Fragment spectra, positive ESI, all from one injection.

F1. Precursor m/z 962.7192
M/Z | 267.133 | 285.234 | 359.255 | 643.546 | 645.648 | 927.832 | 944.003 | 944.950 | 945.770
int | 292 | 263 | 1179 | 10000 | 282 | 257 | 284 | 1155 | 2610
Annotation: Ion formula C63H96NO6+; adduct and structure open. A better scan would help confirm this. Retention 1516 s.

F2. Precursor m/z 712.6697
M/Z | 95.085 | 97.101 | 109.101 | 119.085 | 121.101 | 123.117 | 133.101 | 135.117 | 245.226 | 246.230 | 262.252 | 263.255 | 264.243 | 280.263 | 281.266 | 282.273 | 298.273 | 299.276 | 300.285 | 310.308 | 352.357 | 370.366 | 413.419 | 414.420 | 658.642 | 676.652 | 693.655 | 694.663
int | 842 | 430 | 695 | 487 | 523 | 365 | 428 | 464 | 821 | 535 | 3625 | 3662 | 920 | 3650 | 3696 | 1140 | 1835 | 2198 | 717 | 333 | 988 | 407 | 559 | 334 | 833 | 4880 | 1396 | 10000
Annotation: Ion formula C44H88NO5+; adduct and structure open. What was isolated is the M+2 isotope of that ion. Retention 1516 s.

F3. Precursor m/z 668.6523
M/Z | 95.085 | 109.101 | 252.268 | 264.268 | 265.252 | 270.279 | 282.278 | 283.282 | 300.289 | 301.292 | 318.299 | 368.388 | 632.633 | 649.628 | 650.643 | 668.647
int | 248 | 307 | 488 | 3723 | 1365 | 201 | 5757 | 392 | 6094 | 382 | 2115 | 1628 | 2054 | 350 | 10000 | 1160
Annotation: Likely the lipid Cer 42:0;O3 (C42H85NO4, [M+H]+). Retention 1521 s.
Annotated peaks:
252.268: C17H34N+
264.268: C18H34N+
265.252: C18H33O+
282.278: C18H36NO+
300.289: C18H38NO2+
318.299: C18H40NO3+
368.388: C24H50NO+
632.633: C42H82NO2+ loss of 2 H2O
650.643: C42H84NO3+ loss of H2O
668.647: precursor

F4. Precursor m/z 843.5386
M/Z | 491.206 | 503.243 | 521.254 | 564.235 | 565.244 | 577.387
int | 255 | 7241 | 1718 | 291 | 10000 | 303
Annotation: Best ion formula, uncertain: C53H71N4O5+. Retention 1522 s.
Annotated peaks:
503.243: C32H31N4O2+
521.254: C32H33N4O3+
565.244: C33H33N4O5+

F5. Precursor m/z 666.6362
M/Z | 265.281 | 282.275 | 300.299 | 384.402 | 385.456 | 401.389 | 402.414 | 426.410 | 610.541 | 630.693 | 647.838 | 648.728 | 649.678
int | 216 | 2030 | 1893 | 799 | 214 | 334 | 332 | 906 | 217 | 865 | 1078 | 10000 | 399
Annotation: Best ion formula, uncertain: C42H84NO4+. Some main peaks are unassigned, so the spectrum may be mixed. Retention 1522 s.

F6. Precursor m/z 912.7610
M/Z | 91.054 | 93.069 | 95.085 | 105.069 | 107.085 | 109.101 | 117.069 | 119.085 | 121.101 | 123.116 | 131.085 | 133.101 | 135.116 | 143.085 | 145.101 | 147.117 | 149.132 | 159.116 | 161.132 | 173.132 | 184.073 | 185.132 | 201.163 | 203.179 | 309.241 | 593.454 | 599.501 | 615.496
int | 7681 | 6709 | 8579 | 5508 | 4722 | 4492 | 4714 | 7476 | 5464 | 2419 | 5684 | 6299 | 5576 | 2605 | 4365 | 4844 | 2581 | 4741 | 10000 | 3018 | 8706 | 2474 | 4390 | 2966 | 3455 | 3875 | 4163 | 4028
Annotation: By mass alone: 173.132 C13H17+, 161.132 C12H17+, 159.116 C12H15+, 149.132 C11H17+, 147.117 C11H15+, 145.101 C11H13+, 143.085 C11H11+, 135.116 C10H15+, 133.101 C10H13+, 131.085 C10H11+, 123.116 C9H15+, 121.101 C9H13+, 119.085 C9H11+, 117.069 C9H9+, 109.101 C8H13+, 107.085 C8H11+, 105.069 C8H9+, 95.085 C7H11+, 93.069 C7H9+, 91.054 C7H7+. Retention 1522 s.

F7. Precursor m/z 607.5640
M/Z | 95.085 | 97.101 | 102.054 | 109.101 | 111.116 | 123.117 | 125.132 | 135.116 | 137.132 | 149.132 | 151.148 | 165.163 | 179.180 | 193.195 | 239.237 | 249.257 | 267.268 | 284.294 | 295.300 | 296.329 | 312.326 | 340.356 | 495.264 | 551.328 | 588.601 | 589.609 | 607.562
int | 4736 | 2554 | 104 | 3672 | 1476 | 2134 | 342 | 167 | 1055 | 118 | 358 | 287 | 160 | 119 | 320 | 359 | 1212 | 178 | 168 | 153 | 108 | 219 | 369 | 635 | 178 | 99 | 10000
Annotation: Ion formula C39H75O4+; adduct and structure open. Class: Glycerolipids. Retention 1524 s.
Annotated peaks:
95.085: C7H11+
97.101: C7H13+
109.101: C8H13+
111.116: C8H15+
123.117: C9H15+
125.132: C9H17+
137.132: C10H17+
151.148: C11H19+
165.163: C12H21+
239.237: C16H31O+
249.257: C18H33+
267.268: C18H35O+
607.562: precursor

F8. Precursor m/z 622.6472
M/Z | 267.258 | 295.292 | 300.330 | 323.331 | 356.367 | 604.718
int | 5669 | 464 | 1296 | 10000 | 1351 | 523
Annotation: Best ion formula, uncertain: C41H84NO2+. A better scan would help confirm this. Retention 1525 s.
Annotated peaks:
323.331: C22H43O+

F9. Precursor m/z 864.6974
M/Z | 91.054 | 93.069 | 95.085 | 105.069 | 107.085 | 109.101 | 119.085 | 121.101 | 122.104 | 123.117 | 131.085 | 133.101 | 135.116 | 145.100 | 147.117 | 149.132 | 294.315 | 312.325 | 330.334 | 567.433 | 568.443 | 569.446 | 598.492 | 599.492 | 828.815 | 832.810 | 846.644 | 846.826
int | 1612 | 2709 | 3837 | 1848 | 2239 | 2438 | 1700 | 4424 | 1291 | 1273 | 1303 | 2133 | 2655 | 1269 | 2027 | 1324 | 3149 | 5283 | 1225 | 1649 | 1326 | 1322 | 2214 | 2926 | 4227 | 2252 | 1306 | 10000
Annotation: Best ion formula, uncertain: C55H92NO6+. What was isolated is the M+2 isotope of that ion. Retention 1526 s.

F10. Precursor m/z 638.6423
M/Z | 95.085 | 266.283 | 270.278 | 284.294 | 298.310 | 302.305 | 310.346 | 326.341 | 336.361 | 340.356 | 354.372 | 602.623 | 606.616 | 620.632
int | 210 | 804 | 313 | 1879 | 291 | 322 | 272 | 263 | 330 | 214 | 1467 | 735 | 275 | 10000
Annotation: Likely the lipid Cer 41:0;O2 (C41H83NO3, [M+H]+). Retention 1530 s.
Annotated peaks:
266.283: C18H36N+
284.294: C18H38NO+
354.372: C23H48NO+
602.623: C41H80NO+ loss of 2 H2O
620.632: C41H82NO2+ loss of H2O

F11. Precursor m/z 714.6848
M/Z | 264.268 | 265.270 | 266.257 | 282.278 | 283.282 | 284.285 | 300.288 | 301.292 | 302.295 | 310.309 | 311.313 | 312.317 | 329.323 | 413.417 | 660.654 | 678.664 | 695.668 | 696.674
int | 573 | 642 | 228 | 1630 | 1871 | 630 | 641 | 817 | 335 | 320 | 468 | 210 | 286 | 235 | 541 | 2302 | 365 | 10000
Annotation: Best ion formula, uncertain: C44H90NO5+. What was isolated is the M+2 isotope of that ion. Retention 1534 s.

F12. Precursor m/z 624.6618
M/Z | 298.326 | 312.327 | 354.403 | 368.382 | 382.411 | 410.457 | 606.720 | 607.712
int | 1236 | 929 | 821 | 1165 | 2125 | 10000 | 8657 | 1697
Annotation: Best ion formula, uncertain: C41H86NO2+. A better scan would help confirm this. Retention 1535 s.

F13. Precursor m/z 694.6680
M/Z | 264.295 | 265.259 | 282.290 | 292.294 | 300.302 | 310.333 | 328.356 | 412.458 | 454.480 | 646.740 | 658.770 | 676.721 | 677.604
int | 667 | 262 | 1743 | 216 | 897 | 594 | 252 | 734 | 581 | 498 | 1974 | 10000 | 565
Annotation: Likely inorganic or metal-containing ion. Retention 1535 s.

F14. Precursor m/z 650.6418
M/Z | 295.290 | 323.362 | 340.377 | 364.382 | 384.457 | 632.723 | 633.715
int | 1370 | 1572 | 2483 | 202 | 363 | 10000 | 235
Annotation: Ion formula C42H84NO3+; adduct and structure open. A better scan would help confirm this. Some main peaks are unassigned, so the spectrum may be mixed. Retention 1536 s.

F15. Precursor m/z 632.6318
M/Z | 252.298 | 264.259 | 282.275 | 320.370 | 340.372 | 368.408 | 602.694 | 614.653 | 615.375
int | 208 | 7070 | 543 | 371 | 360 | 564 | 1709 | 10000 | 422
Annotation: Ion formula C42H82NO2+; adduct and structure open. A better scan would help confirm this. Some main peaks are unassigned, so the spectrum may be mixed. Retention 1537 s.

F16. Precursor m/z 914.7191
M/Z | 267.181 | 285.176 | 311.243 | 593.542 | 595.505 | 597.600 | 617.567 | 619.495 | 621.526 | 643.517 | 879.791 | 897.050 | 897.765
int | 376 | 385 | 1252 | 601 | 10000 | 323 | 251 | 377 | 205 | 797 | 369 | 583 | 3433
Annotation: Best ion formula, uncertain: C59H96NO6+. Retention 1547 s.
Annotated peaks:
595.505: C40H67O3+

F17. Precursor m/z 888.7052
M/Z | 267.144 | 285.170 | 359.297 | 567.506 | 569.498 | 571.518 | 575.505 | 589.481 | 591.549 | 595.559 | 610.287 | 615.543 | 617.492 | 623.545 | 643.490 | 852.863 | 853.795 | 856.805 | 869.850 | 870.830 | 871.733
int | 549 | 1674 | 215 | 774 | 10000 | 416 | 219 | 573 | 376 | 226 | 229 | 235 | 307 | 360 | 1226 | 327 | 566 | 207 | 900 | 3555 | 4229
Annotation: Best ion formula, uncertain: C57H94NO6+. Retention 1547 s.
Annotated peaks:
285.170: C15H25O5+
589.481: C37H65O5+
643.490: C40H67O6+

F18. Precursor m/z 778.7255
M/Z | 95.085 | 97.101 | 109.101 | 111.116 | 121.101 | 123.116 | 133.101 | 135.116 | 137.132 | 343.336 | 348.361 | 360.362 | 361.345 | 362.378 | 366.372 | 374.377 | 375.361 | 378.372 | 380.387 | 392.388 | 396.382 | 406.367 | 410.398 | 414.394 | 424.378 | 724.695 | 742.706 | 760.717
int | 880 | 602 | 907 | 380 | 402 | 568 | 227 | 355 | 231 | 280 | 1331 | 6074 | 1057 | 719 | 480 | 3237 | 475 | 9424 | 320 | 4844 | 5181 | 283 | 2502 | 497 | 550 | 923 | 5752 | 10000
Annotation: Tentatively the lipid Cer 49:2;O4 (C49H95NO5, [M+H]+). Retention 1551 s.
Annotated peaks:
95.085: C7H11+
97.101: C7H13+
109.101: C8H13+
121.101: C9H13+
123.116: C9H15+
348.361: C24H46N+
360.362: C25H46N+
361.345: C25H45O+
362.378: C25H48N+
366.372: C24H48NO+
374.377: C26H48N+
375.361: C26H47O+
378.372: C25H48NO+
392.388: C26H50NO+
396.382: C25H50NO2+
410.398: C26H52NO2+
414.394: C25H52NO3+
424.378: C26H50NO3+
724.695: C49H90NO2+ loss of 3 H2O
742.706: C49H92NO3+ loss of 2 H2O
760.717: C49H94NO4+ loss of H2O

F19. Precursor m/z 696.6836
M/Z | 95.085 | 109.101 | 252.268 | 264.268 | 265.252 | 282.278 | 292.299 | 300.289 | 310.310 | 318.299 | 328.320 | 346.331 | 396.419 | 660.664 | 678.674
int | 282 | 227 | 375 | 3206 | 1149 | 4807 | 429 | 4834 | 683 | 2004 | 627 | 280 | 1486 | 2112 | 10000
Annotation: Tentatively the lipid Cer 44:0;O3 (C44H89NO4, [M+H]+). Retention 1552 s.
Annotated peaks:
264.268: C18H34N+
265.252: C18H33O+
282.278: C18H36NO+
292.299: C20H38N+
300.289: C18H38NO2+
310.310: C20H40NO+
318.299: C18H40NO3+
328.320: C20H42NO2+
396.419: C26H54NO+
660.664: C44H86NO2+ loss of 2 H2O
678.674: C44H88NO3+ loss of H2O

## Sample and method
Source given for the study: soil microbial community
MS platform: LTQ Orbitrap Velos Pro
Run details: time: 0 min after wet-up; treatment: dry soil, no rewetting; material: arid grassland soil; method: LC-MS/MS positive mode, reversed-phase lipidomics
Data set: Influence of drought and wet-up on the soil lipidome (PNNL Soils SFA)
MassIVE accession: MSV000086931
